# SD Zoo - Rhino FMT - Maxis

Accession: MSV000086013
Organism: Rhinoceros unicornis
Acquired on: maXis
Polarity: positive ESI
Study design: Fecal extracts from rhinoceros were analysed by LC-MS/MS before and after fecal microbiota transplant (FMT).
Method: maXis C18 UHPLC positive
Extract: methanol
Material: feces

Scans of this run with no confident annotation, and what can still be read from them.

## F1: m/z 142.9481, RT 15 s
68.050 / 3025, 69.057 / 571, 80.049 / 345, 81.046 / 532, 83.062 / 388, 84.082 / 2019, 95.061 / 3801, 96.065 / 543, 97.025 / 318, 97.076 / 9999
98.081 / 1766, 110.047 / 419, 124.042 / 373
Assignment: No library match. No formula scored well.

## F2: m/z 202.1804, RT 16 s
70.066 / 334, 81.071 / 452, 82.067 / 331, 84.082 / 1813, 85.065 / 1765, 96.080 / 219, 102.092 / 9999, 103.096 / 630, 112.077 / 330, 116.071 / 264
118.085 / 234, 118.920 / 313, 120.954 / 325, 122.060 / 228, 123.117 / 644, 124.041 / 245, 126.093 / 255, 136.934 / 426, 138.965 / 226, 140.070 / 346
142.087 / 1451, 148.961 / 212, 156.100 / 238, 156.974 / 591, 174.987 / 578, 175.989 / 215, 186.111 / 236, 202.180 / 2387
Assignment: Tentatively 4-Hydroxy-1-(2-hydroxyethyl)-2,2,6,6-tetramethylpiperidine, CC1(C)CC(O)CC(C)(C)N1CCO (C11H23NO2, [M+H]+).
Peaks:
  81.071 = C6H9+
  84.082 = C5H10N+
  85.065 = C5H9O+
  102.092 = C5H12NO+
  123.117 = C9H15+
  202.180 = C11H24NO2+ precursor
Chance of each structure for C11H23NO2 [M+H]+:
  4-Hydroxy-1-(2-hydroxyethyl)-2,2,6,6-tetramethylpiperidine, CC1(C)CC(O)CC(C)(C)N1CCO 51%
  1-(2-hydroxyethyl)-2,2,5,5-tetramethylpiperidin-4-ol, CC1(C)CN(CCO)C(C)(C)CC1O 3%
  not listed 46%

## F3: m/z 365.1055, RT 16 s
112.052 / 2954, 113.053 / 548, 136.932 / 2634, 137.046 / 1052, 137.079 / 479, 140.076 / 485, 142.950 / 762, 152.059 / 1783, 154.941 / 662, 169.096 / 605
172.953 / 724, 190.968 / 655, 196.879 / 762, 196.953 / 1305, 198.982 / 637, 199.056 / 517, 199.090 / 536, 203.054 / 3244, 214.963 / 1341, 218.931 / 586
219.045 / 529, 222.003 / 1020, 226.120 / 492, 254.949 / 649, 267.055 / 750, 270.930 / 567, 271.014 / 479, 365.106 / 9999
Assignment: Best ion formula, uncertain: C12H22NaO11+.

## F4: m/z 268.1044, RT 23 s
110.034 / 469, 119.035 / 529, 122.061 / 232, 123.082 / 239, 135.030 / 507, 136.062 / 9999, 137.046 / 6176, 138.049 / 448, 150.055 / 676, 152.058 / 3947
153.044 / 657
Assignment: Tentatively Adenosine, Nc1ncnc2c1ncn2C1OC(CO)C(O)C1O (C10H13N5O4, [M+H]+). Class: Purine nucleosides.
Peaks:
  110.034 = C4H4N3O+
  135.030 = C5H3N4O+
  136.062 = C5H6N5+
  137.046 = C5H5N4O+
  150.055 = C8H8NO2+
  152.058 = C5H6N5O+
Chance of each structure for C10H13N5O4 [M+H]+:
  Adenosine, Nc1ncnc2c1ncn2C1OC(CO)C(O)C1O 65%
  2'-Deoxyguanosine, N=c1nc(O)c2ncn(C3CC(O)C(CO)O3)c2[nH]1 3%
  not listed 32%

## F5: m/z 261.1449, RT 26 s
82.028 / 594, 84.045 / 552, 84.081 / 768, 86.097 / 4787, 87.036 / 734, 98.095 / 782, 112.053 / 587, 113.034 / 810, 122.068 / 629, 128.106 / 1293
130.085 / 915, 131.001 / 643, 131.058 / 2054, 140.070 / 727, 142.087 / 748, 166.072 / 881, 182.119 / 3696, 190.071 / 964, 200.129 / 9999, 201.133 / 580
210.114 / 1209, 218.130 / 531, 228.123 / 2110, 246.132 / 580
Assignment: Best ion formula, uncertain: C11H21N2O5+.
Peaks:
  82.028 = C4H4NO+
  84.045 = C4H6NO+
  84.081 = C5H10N+
  86.097 = C5H12N+
  113.034 = C4H5N2O2+
  128.106 = C7H14NO+
  130.085 = C6H12NO2+
  140.070 = C7H10NO2+
  142.087 = C7H12NO2+
  166.072 = C5H12NO5+
  182.119 = C10H16NO2+
  190.071 = C7H12NO5+
  200.129 = C10H18NO3+

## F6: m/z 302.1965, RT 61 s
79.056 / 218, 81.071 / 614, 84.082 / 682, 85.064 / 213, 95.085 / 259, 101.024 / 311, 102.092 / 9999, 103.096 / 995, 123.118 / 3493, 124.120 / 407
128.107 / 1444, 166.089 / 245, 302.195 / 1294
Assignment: Tentatively CC1(C)CC(OC(=O)CCC(=O)O)CC(C)(C)N1CCO (C15H27NO5, [M+H]+).
Peaks:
  81.071 = C6H9+
  84.082 = C5H10N+
  102.092 = C5H12NO+
  123.118 = C9H15+
  128.107 = C7H14NO+
  302.195 = C15H28NO5+ precursor
Chance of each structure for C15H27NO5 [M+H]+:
  CC1(C)CC(OC(=O)CCC(=O)O)CC(C)(C)N1CCO 65%
  CC1(C)CC(O)CC(C)(C)N1CCOC(=O)CCC(=O)O 5%
  CCON1C(C)(C)CC(OC(=O)CCC(=O)O)CC1(C)C 4%
  CC(O)N1C(C)(C)CC(OC(=O)CCC(=O)O)CC1(C)C 3%
  not listed 23%

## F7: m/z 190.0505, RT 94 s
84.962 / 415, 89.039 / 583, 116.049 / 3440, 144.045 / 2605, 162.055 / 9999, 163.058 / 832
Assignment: Likely Kynurenic acid, O=C(O)c1cc(=O)c2ccccc2[nH]1 (C10H7NO3, [M+H]+). Class: Quinolines and derivatives.
Peaks:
  89.039 = C7H5+
  116.049 = C8H6N+
  144.045 = C9H6NO+
  162.055 = C9H8NO2+
Chance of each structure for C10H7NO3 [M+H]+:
  Kynurenic acid, O=C(O)c1cc(=O)c2ccccc2[nH]1 71%
  8-hydroxy-2-quinolinecarboxylic acid, O=C(O)c1ccc2cccc(O)c2n1 5%
  not listed 24%

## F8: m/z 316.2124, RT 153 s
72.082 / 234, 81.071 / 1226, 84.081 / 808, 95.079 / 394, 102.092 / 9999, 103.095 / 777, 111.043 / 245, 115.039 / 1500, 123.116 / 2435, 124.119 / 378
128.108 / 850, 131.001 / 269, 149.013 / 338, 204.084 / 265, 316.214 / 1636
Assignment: Ion C16H30NO5+, likely [M+H]+ of C16H29NO5; structure open. Class: Fatty Acyls.
Peaks:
  81.071 = C6H9+
  84.081 = C5H10N+
  102.092 = C5H12NO+
  115.039 = C5H7O3+
  123.116 = C9H15+
  128.108 = C7H14NO+
  316.214 = C16H30NO5+ precursor
Chance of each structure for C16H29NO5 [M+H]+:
  COC(=O)CCC(=O)OCCN1C(C)(C)CC(O)CC1(C)C 11%
  CC1(C)CC(OC(=O)CCCC(=O)O)CC(C)(C)N1CCO (in silico) 3%
  COC(=O)CCC(=O)OC1CC(C)(C)N(CCO)C(C)(C)C1 (in silico) 3%
  not listed 83%

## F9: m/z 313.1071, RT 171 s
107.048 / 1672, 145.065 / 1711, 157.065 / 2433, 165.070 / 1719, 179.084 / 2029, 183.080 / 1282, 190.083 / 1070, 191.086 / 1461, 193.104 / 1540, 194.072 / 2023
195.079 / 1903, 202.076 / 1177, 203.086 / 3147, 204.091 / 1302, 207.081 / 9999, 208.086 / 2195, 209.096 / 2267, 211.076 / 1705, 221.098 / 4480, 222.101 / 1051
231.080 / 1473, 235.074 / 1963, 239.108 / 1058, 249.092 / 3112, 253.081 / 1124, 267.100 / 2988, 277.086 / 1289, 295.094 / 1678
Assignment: Ion C18H17O5+, likely [M+H]+ of C18H16O5; structure open.
Peaks:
  107.048 = C7H7O+
  145.065 = C10H9O+
  157.065 = C11H9O+
  165.070 = C13H9+
  183.080 = C13H11O+
  191.086 = C15H11+
  203.086 = C16H11+
  207.081 = C15H11O+
  209.096 = C15H13O+
  211.076 = C14H11O2+
  231.080 = C17H11O+
  239.108 = C16H15O2+
  249.092 = C17H13O2+
  277.086 = C18H13O3+

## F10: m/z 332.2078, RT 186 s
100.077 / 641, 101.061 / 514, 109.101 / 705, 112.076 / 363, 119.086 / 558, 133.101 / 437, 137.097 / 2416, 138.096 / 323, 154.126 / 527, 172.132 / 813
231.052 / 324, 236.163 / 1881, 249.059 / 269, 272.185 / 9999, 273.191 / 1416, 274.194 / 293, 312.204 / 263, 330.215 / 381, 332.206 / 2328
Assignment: Ion C16H30NO6+, likely [M+H]+ of C16H29NO6; structure open.
Peaks:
  100.077 = C5H10NO+
  109.101 = C8H13+
  119.086 = C9H11+
  133.101 = C10H13+
  137.097 = C9H13O+
  172.132 = C9H18NO2+
  236.163 = C14H22NO2+
  272.185 = C14H26NO4+
  332.206 = C16H30NO6+ precursor

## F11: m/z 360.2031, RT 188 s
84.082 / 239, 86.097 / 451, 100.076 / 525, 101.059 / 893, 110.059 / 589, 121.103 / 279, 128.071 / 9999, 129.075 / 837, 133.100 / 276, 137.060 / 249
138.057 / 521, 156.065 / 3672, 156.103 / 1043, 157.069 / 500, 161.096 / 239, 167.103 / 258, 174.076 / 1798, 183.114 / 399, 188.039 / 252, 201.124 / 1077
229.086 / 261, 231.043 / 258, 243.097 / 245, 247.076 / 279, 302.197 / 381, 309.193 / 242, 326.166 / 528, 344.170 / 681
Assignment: Ion C17H30NO7+, likely [M+H]+ of C17H29NO7; structure open. A better scan would help confirm this.
Peaks:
  86.097 = C5H12N+
  100.076 = C5H10NO+
  101.059 = C5H9O2+
  110.059 = C6H8NO+
  128.071 = C6H10NO2+
  156.065 = C7H10NO3+
  156.103 = C8H14NO2+
  174.076 = C7H12NO4+
  344.170 = C16H26NO7+

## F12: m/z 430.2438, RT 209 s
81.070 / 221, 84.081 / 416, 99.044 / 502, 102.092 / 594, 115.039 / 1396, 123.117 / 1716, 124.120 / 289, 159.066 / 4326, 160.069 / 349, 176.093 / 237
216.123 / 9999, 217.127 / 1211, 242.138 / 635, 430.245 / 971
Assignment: Likely COC(=O)CCC(=O)OCCN1C(C)(C)CC(OC(=O)CCC(=O)OC)CC1(C)C (C21H35NO8, [M+H]+). Class: Carboxylic acids and derivatives.
Peaks:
  84.081 = C5H10N+ tetrahydropyridinium (piperidine type)
  99.044 = C5H7O2+
  102.092 = C5H12NO+
  115.039 = C5H7O3+ (piece *C(=O)CCC(=O)OC)
  123.117 = C9H15+
  159.066 = C7H11O4+ (piece *CCOC(=O)CCC(=O)OC)
  216.123 = C10H18NO4+
  242.138 = C12H20NO4+
  430.245 = C21H36NO8+ precursor
Chance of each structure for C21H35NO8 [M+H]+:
  COC(=O)CCC(=O)OCCN1C(C)(C)CC(OC(=O)CCC(=O)OC)CC1(C)C 78%
  not listed 22%

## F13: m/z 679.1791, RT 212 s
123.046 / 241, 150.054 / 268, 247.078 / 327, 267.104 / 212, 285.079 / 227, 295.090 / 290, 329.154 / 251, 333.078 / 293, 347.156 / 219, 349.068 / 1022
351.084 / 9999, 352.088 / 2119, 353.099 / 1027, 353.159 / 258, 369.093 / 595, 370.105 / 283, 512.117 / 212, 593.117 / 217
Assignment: Best ion formula, uncertain: C36H32NaO12+.

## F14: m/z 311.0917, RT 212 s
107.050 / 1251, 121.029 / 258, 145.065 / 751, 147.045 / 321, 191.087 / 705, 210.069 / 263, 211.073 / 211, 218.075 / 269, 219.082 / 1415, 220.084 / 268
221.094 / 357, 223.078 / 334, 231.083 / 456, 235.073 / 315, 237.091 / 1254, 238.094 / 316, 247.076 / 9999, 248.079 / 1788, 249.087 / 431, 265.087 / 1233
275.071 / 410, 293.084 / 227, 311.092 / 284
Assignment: Ion C18H15O5+, likely [M+H]+ of C18H14O5; structure open.
Peaks:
  107.050 = C7H7O+
  145.065 = C10H9O+
  191.087 = C15H11+
  219.082 = C16H11O+
  231.083 = C17H11O+
  237.091 = C16H13O2+
  247.076 = C17H11O2+
  265.087 = C17H13O3+
  275.071 = C18H11O3+
  311.092 = C18H15O5+ precursor

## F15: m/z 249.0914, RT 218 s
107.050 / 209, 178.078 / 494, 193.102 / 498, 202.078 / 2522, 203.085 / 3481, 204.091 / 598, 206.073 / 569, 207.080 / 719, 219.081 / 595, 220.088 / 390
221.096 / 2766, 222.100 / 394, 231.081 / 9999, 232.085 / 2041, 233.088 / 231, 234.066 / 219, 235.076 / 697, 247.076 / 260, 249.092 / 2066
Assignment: Ion C17H13O2+, likely [M+H]+ of C17H12O2; structure open.
Peaks:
  193.102 = C15H13+
  203.085 = C16H11+
  207.080 = C15H11O+
  219.081 = C16H11O+
  221.096 = C16H13O+
  231.081 = C17H11O+
  235.076 = C16H11O2+
  249.092 = C17H13O2+ precursor
Chance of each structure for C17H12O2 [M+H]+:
  3,3'-spirobi[indene]-4,4'-diol, Oc1cccc2c1C1(C=C2)C=Cc2cccc(O)c21 8%
  10,12-dihydrobenzo[b]xanthen-9-one, O=C1C=Cc2cc3c(cc2C1)Cc1ccccc1O3 6%
  not listed 86%

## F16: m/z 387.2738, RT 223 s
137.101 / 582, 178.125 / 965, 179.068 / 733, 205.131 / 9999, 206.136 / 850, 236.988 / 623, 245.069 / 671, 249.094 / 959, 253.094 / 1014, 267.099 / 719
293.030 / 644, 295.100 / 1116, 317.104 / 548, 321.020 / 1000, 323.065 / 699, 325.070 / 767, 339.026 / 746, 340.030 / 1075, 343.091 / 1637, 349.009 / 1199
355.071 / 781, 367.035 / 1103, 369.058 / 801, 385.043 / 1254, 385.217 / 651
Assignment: Ion formula C20H36N4NaO2+; adduct and structure open. A better scan would help confirm this.
Peaks:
  205.131 = C10H18N2NaO+

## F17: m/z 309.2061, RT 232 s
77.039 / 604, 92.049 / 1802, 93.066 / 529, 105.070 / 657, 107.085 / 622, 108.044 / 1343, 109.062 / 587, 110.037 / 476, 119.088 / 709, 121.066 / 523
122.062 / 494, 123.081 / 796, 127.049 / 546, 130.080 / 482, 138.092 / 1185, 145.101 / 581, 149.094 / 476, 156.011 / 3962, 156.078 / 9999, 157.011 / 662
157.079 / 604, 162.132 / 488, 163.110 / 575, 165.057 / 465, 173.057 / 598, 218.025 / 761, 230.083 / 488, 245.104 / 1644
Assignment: Best ion formula, uncertain: C18H29O4+. This ion alone may not settle the call.
Peaks:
  77.039 = C6H5+
  105.070 = C8H9+
  107.085 = C8H11+
  121.066 = C8H9O+
  123.081 = C8H11O+
  145.101 = C11H13+

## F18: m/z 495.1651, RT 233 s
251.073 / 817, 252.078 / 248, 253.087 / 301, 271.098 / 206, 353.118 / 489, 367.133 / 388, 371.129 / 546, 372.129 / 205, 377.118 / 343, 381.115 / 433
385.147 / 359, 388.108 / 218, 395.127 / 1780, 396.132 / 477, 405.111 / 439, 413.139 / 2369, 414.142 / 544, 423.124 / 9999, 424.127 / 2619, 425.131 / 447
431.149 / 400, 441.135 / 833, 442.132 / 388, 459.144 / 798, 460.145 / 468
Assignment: Best ion formula, uncertain: C27H27O9+.
Peaks:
  251.073 = C16H11O3+
  353.118 = C24H17O3+
  371.129 = C24H19O4+
  381.115 = C25H17O4+
  395.127 = C26H19O4+
  405.111 = C27H17O4+
  413.139 = C26H21O5+
  423.124 = C27H19O5+
  431.149 = C26H23O6+
  441.135 = C27H21O6+
  459.144 = C27H23O7+

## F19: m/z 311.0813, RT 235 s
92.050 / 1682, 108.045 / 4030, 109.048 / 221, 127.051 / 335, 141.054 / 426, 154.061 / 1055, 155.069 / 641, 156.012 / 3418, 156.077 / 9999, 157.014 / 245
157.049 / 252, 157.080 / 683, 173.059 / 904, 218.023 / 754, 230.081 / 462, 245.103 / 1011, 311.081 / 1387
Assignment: Likely Sulfadimethoxine, COc1cc(NS(=O)(=O)c2ccc(N)cc2)nc(OC)n1 (C12H14N4O4S, [M+H]+). Class: Benzene and substituted derivatives.
Peaks:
  92.050 = C6H6N+ (piece *c1ccc(N)cc1)
  108.045 = C6H6NO+
  154.061 = C6H8N3O2+ (piece *Nc1cc(OC)nc(OC)n1)
  156.012 = C6H6NO2S+ (piece *S(=O)(=O)c1ccc(N)cc1)
  156.077 = C6H10N3O2+ (piece *Nc1cc(OC)nc(OC)n1)
  218.023 = C6H8N3O4S+ (piece *S(=O)(=O)Nc1cc(OC)nc(OC)n1)
  245.103 = C12H13N4O2+
  311.081 = C12H15N4O4S+ precursor
Chance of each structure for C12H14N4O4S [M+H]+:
  Sulfadimethoxine, COc1cc(NS(=O)(=O)c2ccc(N)cc2)nc(OC)n1 79%
  sulphamoprine, COc1cc(OC)nc(NS(=O)(=O)c2ccc(N)cc2)n1 9%
  Sulfadoxine, COc1ncnc(NS(=O)(=O)c2ccc(N)cc2)c1OC 5%
  not listed 7%
